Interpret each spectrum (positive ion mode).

{"spectrum": 1, "precursorMz": 452.2502, "chargeState": "1+", "msms": [[110.071,125,"C5H8N3+"],[112.112,35],[119.060,12],[120.081,24],[129.102,15],[136.087,56,"C7H10N3+"],[156.077,13],[164.082,34],[166.086,11],[178.134,16],[190.134,20],[204.149,14],[213.123,17],[221.176,12],[231.160,14],[234.124,999,"C12H16N3O2+"],[235.128,71],[249.171,876,"C13H21N4O+"],[250.175,78],[269.161,47,"C12H21N4O3+ (loss of C9H13NO3)"],[277.166,416,"C14H21N4O2+ (loss of C7H13NO4)"],[278.170,43],[295.176,394,"C14H23N4O3+ (loss of C7H11NO3)"],[296.180,41],[347.208,70,"C18H27N4O3+ (loss of C3H7NO3)"],[390.251,20],[408.260,137,"C20H34N5O4+ (loss of CO2)"],[409.264,20]]}
Call: Tentative composition C21H34N5O6+. Confidence 0.60. Elutes at 2.8 min.

{"spectrum": 2, "precursorMz": 515.3193, "chargeState": "1+", "msms": [[115.087,28,"C5H11N2O+"],[120.081,47,"C8H10N+"],[129.102,34,"C6H13N2O+"],[150.103,35,"C8H12N3+"],[167.129,56,"C8H15N4+"],[168.113,30,"C8H14N3O+"],[170.081,26,"C8H12NO3+"],[197.128,29,"C10H17N2O2+"],[212.091,48,"C10H14NO4+"],[212.103,46,"C9H14N3O3+"],[229.129,118,"C9H17N4O3+"],[247.140,105,"C9H19N4O4+"],[253.166,25,"C12H21N4O2+"],[269.186,79,"C14H25N2O3+"],[271.176,61,"C12H23N4O3+"],[272.161,147,"C12H22N3O4+"],[298.139,24,"C13H20N3O5+"],[316.142,57],[343.198,34,"C15H27N4O5+ (loss of C8H16N2O2)"],[360.144,38],[378.155,30],[409.292,55],[427.303,76,"C20H39N6O4+ (loss of C3H4O3)"],[435.308,25],[443.297,38,"C20H39N6O5+ (loss of C3H4O2)"],[471.329,30,"C22H43N6O5+ (loss of CO2)"],[497.308,101,"C23H41N6O6+ (loss of H2O)"],[515.318,999,"precursor"]]}
Call: C23H43N6O7+; most likely C23H42N6O7 as [M+H]+. No structure assigned. This scan alone may not settle the call. Confidence 0.76. Elutes at 2.8 min.

{"spectrum": 3, "precursorMz": 603.3715, "chargeState": "1+", "msms": [[100.039,14],[102.091,23],[129.102,17],[144.102,32],[154.086,20],[161.128,103,"C7H17N2O2+"],[165.102,34],[166.086,12],[183.113,40],[199.071,12],[201.123,780,"C9H17N2O3+"],[202.127,36],[229.119,27],[243.134,999,"C11H19N2O4+"],[244.081,33],[244.138,63],[245.076,16],[283.129,40,"C13H19N2O5+"],[313.139,12],[360.104,29],[361.245,354,"C16H33N4O5+"],[362.248,41],[401.239,62,"C18H33N4O6+"],[427.183,11],[443.250,68,"C20H35N4O7+ (loss of C7H16N2O2)"],[444.254,13],[445.193,16],[603.372,35,"precursor"]]}
Call: [M+H]+ of C27H50N6O9; probably CC(=O)NCCCCCN(O)C(=O)CCC(=O)NCCCCCN(O)C(=O)CCC(=O)NCCCCCN(O)C(C)=O or a near isomer. Class: Fatty Acyls. Confidence 0.73. Elutes at 2.9 min.
Candidates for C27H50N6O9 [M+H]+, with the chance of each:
CC(=O)NCCCCCN(O)C(=O)CCC(=O)NCCCCCN(O)C(=O)CCC(=O)NCCCCCN(O)C(C)=O: 19%
other: 81%

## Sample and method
Organism: Streptomyces sp. BK038
Acquired on: Q Exactive
Study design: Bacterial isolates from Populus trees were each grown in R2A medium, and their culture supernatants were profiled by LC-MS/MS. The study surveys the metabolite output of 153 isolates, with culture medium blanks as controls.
Medium: R2A
Method: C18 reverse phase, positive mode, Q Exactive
Strain: Streptomyces sp. BK038
Extract: methanol-water (1:1)
Material: culture supernatant
Data set: Populus trees 153 microbial isolates
